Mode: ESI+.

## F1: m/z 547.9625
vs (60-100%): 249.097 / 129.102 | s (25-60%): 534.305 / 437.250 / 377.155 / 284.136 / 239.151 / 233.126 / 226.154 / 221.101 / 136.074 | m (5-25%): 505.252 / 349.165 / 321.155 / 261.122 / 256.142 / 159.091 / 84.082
Fragments with one fitting formula: 159.091 C10H11N2+, 84.082 C5H10N+. Formula: undetermined. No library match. It comes off at 3.9 min.

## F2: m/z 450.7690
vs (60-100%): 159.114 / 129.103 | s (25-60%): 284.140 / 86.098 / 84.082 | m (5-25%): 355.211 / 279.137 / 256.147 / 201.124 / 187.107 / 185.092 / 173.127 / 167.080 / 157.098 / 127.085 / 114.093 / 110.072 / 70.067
Fragments with one fitting formula: 129.103 C6H13N2O+. Formula: undetermined. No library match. It comes off at 3.9 min.

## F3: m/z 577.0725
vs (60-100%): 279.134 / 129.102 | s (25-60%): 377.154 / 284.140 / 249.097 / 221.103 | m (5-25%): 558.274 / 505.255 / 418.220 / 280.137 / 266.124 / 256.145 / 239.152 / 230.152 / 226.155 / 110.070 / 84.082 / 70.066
Fragments with one fitting formula: 129.102 C6H13N2O+, 84.082 C5H10N+. Formula: undetermined. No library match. It comes off at 3.8 min.

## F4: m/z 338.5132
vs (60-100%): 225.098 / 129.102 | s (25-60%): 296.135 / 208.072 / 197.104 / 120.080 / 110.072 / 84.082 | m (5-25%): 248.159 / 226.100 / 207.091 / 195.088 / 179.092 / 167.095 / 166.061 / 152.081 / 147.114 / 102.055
Fragments with one fitting formula: 120.080 C8H10N+, 102.055 C4H8NO2+. Formula: undetermined. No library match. It comes off at 3.3 min.

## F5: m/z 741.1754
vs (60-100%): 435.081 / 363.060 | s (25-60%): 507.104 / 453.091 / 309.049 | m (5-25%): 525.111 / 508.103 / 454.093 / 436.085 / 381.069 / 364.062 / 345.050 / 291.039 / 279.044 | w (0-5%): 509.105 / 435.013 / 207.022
Formula candidates: C34H33N2O17+ 0.08. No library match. It comes off at 2.9 min.

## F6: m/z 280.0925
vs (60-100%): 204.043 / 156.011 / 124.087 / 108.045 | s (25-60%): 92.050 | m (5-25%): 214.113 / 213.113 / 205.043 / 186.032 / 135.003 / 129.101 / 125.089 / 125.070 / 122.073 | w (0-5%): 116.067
Fragments with one fitting formula: 108.045 C6H6NO+, 92.050 C6H6N+. Formula: undetermined. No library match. It comes off at 3.0 min.

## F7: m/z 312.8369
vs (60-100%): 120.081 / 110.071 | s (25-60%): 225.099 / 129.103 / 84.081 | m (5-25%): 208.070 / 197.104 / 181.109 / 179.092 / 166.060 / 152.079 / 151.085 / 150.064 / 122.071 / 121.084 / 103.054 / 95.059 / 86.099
Fragments with one fitting formula: 103.054 C8H7+, 95.059 C5H7N2+, 84.081 C5H10N+. Formula: undetermined. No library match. It comes off at 3.8 min.

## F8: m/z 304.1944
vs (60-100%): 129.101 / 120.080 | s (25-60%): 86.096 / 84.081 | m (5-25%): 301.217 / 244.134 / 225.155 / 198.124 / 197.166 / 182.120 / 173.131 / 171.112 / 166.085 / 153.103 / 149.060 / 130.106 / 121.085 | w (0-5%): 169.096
Fragments with one fitting formula: 86.096 C5H12N+, 84.081 C5H10N+. Formula: undetermined. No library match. It comes off at 3.9 min.

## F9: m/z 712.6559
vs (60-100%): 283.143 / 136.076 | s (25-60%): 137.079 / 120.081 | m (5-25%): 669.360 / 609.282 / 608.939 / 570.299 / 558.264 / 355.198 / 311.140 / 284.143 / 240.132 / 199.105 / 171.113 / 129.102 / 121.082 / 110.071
Fragments with one fitting formula: 136.076 C8H10NO+, 120.081 C8H10N+, 110.071 C5H8N3+. Formula: undetermined. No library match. It comes off at 3.9 min.

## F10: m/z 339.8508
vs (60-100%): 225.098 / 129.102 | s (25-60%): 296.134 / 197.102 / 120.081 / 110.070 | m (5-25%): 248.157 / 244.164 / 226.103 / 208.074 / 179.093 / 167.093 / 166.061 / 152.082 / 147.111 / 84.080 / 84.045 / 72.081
Fragments with one fitting formula: 120.081 C8H10N+, 110.070 C5H8N3+, 84.080 C5H10N+, 84.045 C4H6NO+, 72.081 C4H10N+. Formula: undetermined. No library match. It comes off at 3.3 min.

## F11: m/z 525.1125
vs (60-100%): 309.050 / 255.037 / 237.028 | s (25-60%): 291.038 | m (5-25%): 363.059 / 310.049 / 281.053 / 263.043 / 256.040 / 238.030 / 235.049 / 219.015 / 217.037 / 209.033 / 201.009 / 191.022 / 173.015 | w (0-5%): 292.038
Neutral losses: C6H10O5 to 363.059. Formula: undetermined. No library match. It comes off at 0.6 min.

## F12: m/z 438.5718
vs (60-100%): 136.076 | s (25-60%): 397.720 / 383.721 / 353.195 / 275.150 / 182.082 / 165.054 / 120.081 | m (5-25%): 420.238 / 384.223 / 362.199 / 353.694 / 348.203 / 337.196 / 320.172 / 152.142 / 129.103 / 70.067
Fragments with one fitting formula: 136.076 C8H10NO+, 120.081 C8H10N+. Formula: undetermined. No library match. It comes off at 3.8 min.

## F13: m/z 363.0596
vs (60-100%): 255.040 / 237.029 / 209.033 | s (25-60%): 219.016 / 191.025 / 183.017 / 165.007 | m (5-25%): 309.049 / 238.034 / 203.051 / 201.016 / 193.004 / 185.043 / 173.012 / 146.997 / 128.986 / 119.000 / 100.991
Reads as metal adduct ion. Confidence 0.80. It comes off at 0.7 min.

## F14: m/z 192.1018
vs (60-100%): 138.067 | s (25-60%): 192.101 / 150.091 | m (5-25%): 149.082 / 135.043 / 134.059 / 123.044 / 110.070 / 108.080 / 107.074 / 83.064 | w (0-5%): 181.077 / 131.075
Composition C11H14NO2+; not identified further. This scan alone may not settle the call. Confidence 0.98. It comes off at 2.7 min.
Fragment ions: 192.101 C11H14NO2+ (precursor); 150.091 C9H12NO+ loss of C2H2O; 138.067 C8H10O2+•; 135.043 C8H7O2+ loss of C3H7N; 134.059 C8H8NO+ loss of C3H6O; 123.044 C7H7O2+ loss of C4H7N; 108.080 C7H10N+ loss of C4H4O2

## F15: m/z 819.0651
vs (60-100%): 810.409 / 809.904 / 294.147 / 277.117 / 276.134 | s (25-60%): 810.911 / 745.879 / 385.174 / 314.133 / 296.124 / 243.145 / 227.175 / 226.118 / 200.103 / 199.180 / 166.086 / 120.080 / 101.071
Fragments with one fitting formula: 120.080 C8H10N+, 101.071 C4H9N2O+. Formula: undetermined. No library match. It comes off at 3.7 min.

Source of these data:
Source given for the study: food metagenome
Mass spectrometer: maXis
Study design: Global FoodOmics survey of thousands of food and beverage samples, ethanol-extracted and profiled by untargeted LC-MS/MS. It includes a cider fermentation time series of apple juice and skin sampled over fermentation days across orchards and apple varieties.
Material: food
Method: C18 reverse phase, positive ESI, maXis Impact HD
Extract: ethanol-water
Project: GFOP - Food - Plate1-26;28
